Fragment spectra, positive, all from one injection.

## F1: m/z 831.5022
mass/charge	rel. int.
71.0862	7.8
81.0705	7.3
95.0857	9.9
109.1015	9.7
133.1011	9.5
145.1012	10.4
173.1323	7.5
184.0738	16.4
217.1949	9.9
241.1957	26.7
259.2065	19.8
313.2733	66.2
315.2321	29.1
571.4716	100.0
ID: Tentative composition C43H76O13P+. This ion alone may not settle the call. Observed at 7.4 min.

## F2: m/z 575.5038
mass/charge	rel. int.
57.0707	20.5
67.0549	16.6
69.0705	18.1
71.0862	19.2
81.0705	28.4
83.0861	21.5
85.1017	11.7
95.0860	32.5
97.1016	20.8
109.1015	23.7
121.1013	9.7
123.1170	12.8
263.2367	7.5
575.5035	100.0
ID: Fragments: 109.1015 C8H13+, 95.0860 C7H11+, 81.0705 C6H9+. Likely formula C37H68O5 ([M+H-H2O]+, ion C37H67O4+). Observed at 7.4 min.

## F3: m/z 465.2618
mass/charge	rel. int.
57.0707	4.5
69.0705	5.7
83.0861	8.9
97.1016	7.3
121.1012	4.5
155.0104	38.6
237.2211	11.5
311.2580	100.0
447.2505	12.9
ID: Tentatively the lipid LPG 16:1 (C22H43O9P, [M+H-H2O]+). Observed at 7.4 min.

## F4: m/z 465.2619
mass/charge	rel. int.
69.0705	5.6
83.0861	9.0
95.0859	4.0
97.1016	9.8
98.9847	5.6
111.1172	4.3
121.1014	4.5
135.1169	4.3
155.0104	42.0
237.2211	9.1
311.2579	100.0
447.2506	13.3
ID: Tentatively the lipid LPG 16:1 (C22H43O9P, [M+H-H2O]+). Observed at 7.5 min.

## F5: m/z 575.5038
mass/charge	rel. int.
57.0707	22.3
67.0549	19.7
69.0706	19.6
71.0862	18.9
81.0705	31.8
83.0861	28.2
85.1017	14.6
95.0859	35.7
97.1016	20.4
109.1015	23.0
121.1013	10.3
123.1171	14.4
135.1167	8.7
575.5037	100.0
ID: Likely formula C37H68O5 ([M+H-H2O]+, ion C37H67O4+). Observed at 7.5 min.

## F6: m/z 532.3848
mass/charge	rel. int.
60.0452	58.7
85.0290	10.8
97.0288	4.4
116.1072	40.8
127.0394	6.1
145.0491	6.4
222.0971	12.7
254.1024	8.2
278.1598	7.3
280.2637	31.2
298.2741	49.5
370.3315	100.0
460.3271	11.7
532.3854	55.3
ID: Tentative composition C28H54NO8+. Observed at 7.5 min.

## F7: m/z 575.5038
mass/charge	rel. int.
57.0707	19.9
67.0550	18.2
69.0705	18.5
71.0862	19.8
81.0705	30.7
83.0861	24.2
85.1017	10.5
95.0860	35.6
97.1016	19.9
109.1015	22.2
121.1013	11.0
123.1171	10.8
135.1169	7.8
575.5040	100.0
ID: Likely formula C37H68O5 ([M+H-H2O]+, ion C37H67O4+). Observed at 7.5 min.

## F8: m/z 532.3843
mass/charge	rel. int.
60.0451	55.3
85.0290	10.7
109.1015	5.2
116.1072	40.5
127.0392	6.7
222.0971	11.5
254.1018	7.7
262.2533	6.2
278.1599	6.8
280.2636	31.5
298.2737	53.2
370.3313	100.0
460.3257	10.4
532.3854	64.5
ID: Main product ions: 370.3313 C22H44NO3+, 60.0451 C2H6NO+. Tentative composition C28H54NO8+. Observed at 7.5 min.

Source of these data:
Species: Anthyllis vulneraria
Acquired on: Orbitrap Fusion
Sample metadata: setting: botanical garden, adult live plants
Project: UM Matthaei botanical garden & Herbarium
